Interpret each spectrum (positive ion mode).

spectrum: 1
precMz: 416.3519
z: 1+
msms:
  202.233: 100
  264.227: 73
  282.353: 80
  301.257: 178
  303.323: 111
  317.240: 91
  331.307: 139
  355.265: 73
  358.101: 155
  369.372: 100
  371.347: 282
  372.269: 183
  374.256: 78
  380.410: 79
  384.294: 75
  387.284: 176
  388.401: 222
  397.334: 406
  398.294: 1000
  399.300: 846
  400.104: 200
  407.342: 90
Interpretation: Ion formula probably C27H46NO2+. Eluted at 320 s.

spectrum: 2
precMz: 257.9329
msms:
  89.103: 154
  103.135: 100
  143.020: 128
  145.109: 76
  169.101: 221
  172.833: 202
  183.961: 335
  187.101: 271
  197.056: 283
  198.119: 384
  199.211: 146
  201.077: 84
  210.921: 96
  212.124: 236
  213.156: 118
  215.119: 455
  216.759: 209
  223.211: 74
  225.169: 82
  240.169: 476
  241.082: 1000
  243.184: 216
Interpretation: Unknown. Eluted at 338 s.

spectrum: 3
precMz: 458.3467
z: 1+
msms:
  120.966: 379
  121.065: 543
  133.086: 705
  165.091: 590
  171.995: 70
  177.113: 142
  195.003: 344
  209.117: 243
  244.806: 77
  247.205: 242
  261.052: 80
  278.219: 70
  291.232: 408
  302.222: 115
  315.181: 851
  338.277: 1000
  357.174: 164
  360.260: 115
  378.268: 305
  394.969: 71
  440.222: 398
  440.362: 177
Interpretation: Ion C25H48NO6+, likely [M+NH4]+ of C25H44O6; structure open. Eluted at 420 s.

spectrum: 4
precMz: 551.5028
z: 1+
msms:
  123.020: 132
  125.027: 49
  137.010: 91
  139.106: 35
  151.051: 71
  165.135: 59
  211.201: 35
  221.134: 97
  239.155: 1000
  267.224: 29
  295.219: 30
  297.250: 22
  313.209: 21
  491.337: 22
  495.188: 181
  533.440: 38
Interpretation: Ion formula C35H67O4+; adduct and structure open. A better scan would help confirm this. Much of the strong signal is not assigned to this ion. Eluted at 979 s.

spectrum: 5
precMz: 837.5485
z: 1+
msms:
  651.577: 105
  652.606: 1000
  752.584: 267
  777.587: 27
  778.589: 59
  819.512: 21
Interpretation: Ion formula C43H82O13P+; adduct and structure open. Another ion of the same compound would help confirm this. Eluted at 1001 s.

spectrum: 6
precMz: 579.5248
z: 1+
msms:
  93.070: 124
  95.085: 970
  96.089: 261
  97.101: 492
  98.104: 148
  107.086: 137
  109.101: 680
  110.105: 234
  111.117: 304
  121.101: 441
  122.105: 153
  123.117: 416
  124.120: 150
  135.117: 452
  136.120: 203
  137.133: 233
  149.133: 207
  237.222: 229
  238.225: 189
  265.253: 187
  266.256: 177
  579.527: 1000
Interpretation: Ranked ion formulas (unconfirmed): C39H67N2O+ (68% of fragment height). Small ions: 149.133 C11H17+, 137.133 C10H17+, 135.117 C10H15+, 123.117 C9H15+, 121.101 C9H13+, 111.117 C8H15+, 109.101 C8H13+, 107.086 C8H11+, 97.101 C7H13+, 95.085 C7H11+, 93.070 C7H9+. Eluted at 1001 s.

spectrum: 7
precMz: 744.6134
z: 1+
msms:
  95.085: 54  # C7H11+
  97.101: 24
  109.101: 47  # C8H13+
  119.086: 35
  121.101: 31
  123.117: 28
  135.117: 29
  161.133: 785  # C12H17+
  209.190: 41  # C14H25O+
  211.206: 31
  237.222: 37
  239.237: 24
  471.347: 198  # C30H47O4+
  473.363: 152  # C30H49O4+
  499.379: 158  # C32H51O4+
  501.395: 151  # C32H53O4+
  521.457: 1000  # C33H61O4+
Interpretation: Ion formula probably C46H82NO6+. Eluted at 1475 s.

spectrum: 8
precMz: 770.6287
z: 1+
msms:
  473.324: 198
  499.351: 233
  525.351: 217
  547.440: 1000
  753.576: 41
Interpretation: Ion formula probably C48H84NO6+. A better scan would help confirm this. Eluted at 1481 s.

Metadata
Species: Homo sapiens
Instrument: LTQ Velos ETD
Run details: clinical group: undiagnosed disease network participant (proband or relative); material: blood plasma; method: LC-MS/MS lipidomics positive mode
Title: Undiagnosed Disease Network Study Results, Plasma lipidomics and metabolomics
